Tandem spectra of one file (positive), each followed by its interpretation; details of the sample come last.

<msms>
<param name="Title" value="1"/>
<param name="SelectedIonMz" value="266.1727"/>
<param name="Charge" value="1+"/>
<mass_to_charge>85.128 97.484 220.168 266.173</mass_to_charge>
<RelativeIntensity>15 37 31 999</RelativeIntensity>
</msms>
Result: Composition C13H25NNaO3+; not identified further. This ion alone may not settle the call. Retention 177 s. CE 25.

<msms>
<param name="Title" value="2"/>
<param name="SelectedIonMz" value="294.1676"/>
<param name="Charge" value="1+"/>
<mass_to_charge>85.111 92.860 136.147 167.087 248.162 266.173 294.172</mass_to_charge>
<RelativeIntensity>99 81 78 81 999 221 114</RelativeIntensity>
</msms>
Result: Composition C14H25NNaO4+; not identified further. This ion alone may not settle the call. Retention 189 s. CE 25.

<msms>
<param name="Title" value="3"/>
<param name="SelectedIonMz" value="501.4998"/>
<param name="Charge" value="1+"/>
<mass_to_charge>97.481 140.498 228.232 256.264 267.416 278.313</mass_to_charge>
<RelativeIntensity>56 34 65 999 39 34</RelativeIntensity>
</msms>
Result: Best ion formula, uncertain: C30H65N2O3+. A better scan would help confirm this. Retention 180 s. CE 25.

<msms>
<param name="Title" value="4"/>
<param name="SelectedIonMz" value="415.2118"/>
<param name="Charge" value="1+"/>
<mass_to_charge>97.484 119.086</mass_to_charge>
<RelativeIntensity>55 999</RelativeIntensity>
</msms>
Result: Best ion formula, uncertain: C24H31O6+. Estimated probability 0.68. Retention 175 s. CE 25.
Annotated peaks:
  119.086 C9H11+
Chance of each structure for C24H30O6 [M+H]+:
  Dimethyldibenzylidene sorbitol, Cc1ccc(C2OC3COC(c4ccc(C)c(C)c4)OC3C(C(O)CO)O2)cc1C 0.30
  CCc1ccc(C2OC3COC(c4ccc(CC)cc4)OC3C(C(O)CO)O2)cc1 0.06
  something else 0.64

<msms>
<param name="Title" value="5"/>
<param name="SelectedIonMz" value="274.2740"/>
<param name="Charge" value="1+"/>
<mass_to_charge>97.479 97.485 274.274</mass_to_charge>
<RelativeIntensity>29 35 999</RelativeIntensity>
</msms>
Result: Best ion formula, uncertain: C16H36NO2+. A better scan would help confirm this. Retention 187 s. CE 25.

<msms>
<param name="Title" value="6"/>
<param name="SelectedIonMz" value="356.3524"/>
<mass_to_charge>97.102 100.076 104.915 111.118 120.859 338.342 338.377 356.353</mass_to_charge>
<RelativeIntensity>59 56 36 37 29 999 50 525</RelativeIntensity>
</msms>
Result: Composition C22H46NO2+; not identified further. Retention 178 s. CE 25.

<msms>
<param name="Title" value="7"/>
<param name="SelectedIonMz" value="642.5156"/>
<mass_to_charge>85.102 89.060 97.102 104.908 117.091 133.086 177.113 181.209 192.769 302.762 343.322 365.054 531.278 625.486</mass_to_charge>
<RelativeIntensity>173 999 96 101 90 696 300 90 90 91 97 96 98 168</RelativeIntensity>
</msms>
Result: Ion C33H72NO10+, likely [M+NH4]+ of C33H68O10; structure open. A better scan would help confirm this. Estimated probability 0.81. Retention 176 s. CE 25.
Annotated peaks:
  85.102 C6H13+
  89.060 C4H9O2+
  97.102 C7H13+
  117.091 C6H13O2+
  133.086 C6H13O3+
  177.113 C8H17O4+
  343.322 C21H43O3+
Chance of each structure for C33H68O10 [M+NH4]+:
  CCCCCCCCCCCCCCCOCCOCCOCCOCCOCCOCCOCCOCCOCCO 0.37
  CCCCCCCCCCCCCC(C)OCCOCCOCCOCCOCCOCCOCCOCCOCCO (in silico) 0.03
  something else 0.60

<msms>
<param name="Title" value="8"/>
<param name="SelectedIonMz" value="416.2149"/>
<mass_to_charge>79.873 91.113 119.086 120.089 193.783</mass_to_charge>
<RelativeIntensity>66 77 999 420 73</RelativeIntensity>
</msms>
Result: Best ion formula, uncertain: C24H31O6+. What was isolated is the M+1 isotope of that ion. Estimated probability 0.90. Retention 193 s. CE 25.

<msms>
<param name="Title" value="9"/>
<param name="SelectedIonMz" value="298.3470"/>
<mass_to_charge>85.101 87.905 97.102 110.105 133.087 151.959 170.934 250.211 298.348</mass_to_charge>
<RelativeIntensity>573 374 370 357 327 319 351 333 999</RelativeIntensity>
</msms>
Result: Composition C20H44N+; not identified further. Retention 188 s. CE 25.

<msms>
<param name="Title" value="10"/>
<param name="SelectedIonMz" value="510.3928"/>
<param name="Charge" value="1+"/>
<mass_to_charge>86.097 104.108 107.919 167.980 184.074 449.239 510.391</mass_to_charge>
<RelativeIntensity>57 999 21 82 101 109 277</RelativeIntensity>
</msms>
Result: Tentatively the lipid LPC O-18:0 (C26H56NO6P, [M+H]+). Estimated probability 0.68. Retention 187 s. CE 25.
Annotated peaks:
  86.097 C5H12N+
  104.108 C5H14NO+
  184.074 C5H15NO4P+
  510.391 C26H57NO6P+ (precursor)

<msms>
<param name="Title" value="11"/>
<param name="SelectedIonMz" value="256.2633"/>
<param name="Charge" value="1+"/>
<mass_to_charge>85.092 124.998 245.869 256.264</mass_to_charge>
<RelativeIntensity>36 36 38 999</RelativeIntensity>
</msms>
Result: Best ion formula, uncertain: C16H34NO+. A better scan would help confirm this. Retention 197 s. CE 25.

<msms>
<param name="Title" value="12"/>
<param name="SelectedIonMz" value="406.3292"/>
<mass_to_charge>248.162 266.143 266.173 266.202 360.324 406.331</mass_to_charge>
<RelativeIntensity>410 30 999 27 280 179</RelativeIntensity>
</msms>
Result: Best ion formula, uncertain: C23H45NNaO3+. A better scan would help confirm this. The spectrum may be mixed. Retention 171 s. CE 25.

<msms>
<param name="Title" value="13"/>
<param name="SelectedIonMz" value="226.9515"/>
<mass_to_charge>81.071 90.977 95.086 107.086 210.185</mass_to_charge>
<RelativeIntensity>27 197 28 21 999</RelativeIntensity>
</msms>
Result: Reads as salt cluster ion (C3HO4F3Na3+). A better scan would help confirm this. Estimated probability 0.95. The spectrum may be mixed. Retention 175 s. CE 25.

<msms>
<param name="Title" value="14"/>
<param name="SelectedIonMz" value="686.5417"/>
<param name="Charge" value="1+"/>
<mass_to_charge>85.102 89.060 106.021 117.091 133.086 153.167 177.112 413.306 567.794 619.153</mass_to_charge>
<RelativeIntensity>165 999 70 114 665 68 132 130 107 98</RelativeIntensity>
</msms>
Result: Best ion formula, uncertain: C35H76NO11+. A better scan would help confirm this. Estimated probability 0.70. Retention 173 s. CE 25.
Annotated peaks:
  85.102 C6H13+
  89.060 C4H9O2+
  117.091 C6H13O2+
  133.086 C6H13O3+
Chance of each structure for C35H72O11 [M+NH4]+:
  CCCCCCCCCCCCCCCOCCOCCOCCOCCOCCOCCOCCOCCOCCOCCO 0.11
  something else 0.89

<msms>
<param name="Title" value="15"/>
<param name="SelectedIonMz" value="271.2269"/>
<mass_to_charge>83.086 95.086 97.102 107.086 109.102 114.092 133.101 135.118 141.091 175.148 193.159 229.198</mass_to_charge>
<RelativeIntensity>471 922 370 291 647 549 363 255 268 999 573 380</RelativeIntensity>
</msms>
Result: Ion C16H31O3+, likely [M+H]+ of C16H30O3; structure open. Estimated probability 0.73. Retention 170 s. CE 25.
Annotated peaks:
  83.086 C6H11+ (C10H20O3 lost)
  95.086 C7H11+ (C9H20O3 lost)
  97.102 C7H13+ (C9H18O3 lost)
  107.086 C8H11+ (C8H20O3 lost)
  109.102 C8H13+ (C8H18O3 lost)
  133.101 C10H13+ (C6H18O3 lost)
  135.118 C10H15+ (C6H16O3 lost)
  141.091 C8H13O2+ (C8H18O lost)
  175.148 C13H19+ (C3H12O3 lost)
  193.159 C13H21O+ (C3H10O2 lost)

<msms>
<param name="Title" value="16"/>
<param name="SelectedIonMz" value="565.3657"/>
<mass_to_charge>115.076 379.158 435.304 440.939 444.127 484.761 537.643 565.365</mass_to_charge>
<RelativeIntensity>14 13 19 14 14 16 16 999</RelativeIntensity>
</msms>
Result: Composition C29H54N2NaO5S+; not identified further. This ion alone may not settle the call. Retention 200 s. CE 25.

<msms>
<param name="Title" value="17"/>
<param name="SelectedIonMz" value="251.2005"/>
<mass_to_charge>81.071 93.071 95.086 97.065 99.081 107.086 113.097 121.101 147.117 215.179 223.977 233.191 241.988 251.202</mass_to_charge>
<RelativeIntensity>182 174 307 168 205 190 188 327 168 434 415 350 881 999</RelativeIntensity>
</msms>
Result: Composition C16H27O2+; not identified further. Estimated probability 0.91. The spectrum may be mixed. Retention 172 s. CE 25.
Annotated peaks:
  81.071 C6H9+ (C10H18O2 lost)
  93.071 C7H9+ (C9H18O2 lost)
  95.086 C7H11+ (C9H16O2 lost)
  97.065 C6H9O+ (C10H18O lost)
  99.081 C6H11O+ (C10H16O lost)
  107.086 C8H11+ (C8H16O2 lost)
  113.097 C7H13O+ (C9H14O lost)
  121.101 C9H13+ (C7H14O2 lost)
  147.117 C11H15+ (C5H12O2 lost)
  233.191 C16H25O+ (H2O lost)
  251.202 C16H27O2+ (precursor)

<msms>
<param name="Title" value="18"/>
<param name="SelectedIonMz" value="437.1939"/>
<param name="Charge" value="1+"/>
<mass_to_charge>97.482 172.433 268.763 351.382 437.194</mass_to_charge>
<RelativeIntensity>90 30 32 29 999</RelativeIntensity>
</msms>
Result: Best ion formula, uncertain: C24H30NaO6+. This ion alone may not settle the call. Retention 174 s. CE 25.

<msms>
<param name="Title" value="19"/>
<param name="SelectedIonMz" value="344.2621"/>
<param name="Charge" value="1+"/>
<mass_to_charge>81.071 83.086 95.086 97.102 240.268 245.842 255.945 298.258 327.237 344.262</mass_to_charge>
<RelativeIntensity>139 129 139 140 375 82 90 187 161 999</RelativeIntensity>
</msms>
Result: Ion C19H38NO2S+, likely [M+H]+ of C19H37NO2S; structure open. Class: Carboxylic acids and derivatives. Estimated probability 0.85. Retention 180 s. CE 25.
Annotated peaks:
  81.071 C6H9+
  83.086 C6H11+
  95.086 C7H11+
  97.102 C7H13+
  298.258 C18H36NS+ (CH2O2 lost)
  327.237 C19H35O2S+ (NH3 lost)
  344.262 C19H38NO2S+ (precursor)
Chance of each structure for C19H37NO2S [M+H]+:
  CCCCCCCCCCCCCCCC1NC(C(=O)O)CS1 (in silico) 0.22
  something else 0.78

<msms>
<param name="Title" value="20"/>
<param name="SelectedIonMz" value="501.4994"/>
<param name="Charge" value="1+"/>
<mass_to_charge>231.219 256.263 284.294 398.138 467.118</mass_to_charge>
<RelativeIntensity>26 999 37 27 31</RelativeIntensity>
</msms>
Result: Best ion formula, uncertain: C30H65N2O3+. A better scan would help confirm this. Retention 173 s. CE 25.

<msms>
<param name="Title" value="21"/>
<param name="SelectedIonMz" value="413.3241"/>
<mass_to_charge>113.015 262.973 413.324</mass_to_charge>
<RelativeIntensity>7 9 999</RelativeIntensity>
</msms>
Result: Composition C22H46NaO5+; not identified further. This ion alone may not settle the call. Retention 187 s. CE 25.

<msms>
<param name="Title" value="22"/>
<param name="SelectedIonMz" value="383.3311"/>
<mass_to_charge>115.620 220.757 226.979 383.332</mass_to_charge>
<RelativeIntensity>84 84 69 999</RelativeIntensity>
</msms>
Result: Best ion formula, uncertain: C27H43O+. A better scan would help confirm this. Retention 181 s. CE 25.

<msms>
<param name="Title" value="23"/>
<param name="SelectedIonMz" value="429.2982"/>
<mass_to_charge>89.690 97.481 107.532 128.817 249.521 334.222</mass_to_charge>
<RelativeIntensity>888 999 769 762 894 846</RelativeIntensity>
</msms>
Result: Composition C22H46KO5+; not identified further. This ion alone may not settle the call. Some main peaks are unassigned, so the spectrum may be mixed. Retention 190 s. CE 25.

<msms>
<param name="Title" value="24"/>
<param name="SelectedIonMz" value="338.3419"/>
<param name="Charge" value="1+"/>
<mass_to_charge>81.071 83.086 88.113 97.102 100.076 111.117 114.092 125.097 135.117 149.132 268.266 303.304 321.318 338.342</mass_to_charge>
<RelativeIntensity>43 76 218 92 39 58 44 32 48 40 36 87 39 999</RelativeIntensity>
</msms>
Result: Probably FA 22:1 amide, C22H43NO, as [M+H]+. Estimated probability 0.82. Retention 182 s. CE 25.
Annotated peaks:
  81.071 C6H9+
  83.086 C6H11+
  88.113 C5H14N+
  97.102 C7H13+
  100.076 C5H10NO+
  111.117 C8H15+
  114.092 C6H12NO+
  125.097 C8H13O+
  135.117 C10H15+
  149.132 C11H17+ (C11H27NO lost)
  321.318 C22H41O+ (NH3 lost)
  338.342 C22H44NO+ (precursor)

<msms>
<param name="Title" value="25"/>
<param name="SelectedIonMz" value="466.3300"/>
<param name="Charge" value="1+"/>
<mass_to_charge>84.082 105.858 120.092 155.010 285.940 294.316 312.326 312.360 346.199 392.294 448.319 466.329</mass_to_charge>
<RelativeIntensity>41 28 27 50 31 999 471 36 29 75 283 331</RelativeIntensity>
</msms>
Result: Composition C23H49NO6P+; not identified further. Retention 182 s. CE 25.

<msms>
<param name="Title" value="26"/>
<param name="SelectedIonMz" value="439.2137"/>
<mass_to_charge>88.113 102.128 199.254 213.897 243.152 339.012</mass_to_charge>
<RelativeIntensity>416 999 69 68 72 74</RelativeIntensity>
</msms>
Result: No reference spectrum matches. Ranked ion formulas (unconfirmed): C26H32ClN2O2+ (71% of fragment height). Fragments with one fitting formula: 102.128 C6H16N+, 88.113 C5H14N+. Retention 198 s. CE 25.

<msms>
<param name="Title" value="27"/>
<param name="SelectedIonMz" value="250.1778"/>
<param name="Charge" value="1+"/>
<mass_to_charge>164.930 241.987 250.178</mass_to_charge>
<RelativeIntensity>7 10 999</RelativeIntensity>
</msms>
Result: Composition C13H25NNaO2+; not identified further. This ion alone may not settle the call. Retention 175 s. CE 25.

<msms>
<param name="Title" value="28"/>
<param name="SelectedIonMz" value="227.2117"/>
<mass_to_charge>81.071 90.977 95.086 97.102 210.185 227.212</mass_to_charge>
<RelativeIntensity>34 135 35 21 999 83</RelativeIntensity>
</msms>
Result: Best ion formula, uncertain: C13H27N2O+. Estimated probability 0.79. Retention 172 s. CE 25.
Annotated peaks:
  210.185 C13H24NO+ (NH3 lost)
  227.212 C13H27N2O+ (precursor)

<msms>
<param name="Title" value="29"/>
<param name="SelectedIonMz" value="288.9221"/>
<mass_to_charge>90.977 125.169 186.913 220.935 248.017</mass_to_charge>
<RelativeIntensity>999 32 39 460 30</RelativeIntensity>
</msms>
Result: Likely inorganic or metal-containing ion. Estimated probability 0.65. Retention 187 s. CE 25.

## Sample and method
Organism: Homo sapiens
Acquired on: Thermo Q Exactive Orbitrap
Sample: blank or medium control
Extract: methanol-chloroform lipid extraction
Genotype: control shRNA (shNC)
Method: positive ion mode
Strain: RCC4
Material: renal cancer cells
Medium: DMEM with 10% fetal bovine serum
Dataset: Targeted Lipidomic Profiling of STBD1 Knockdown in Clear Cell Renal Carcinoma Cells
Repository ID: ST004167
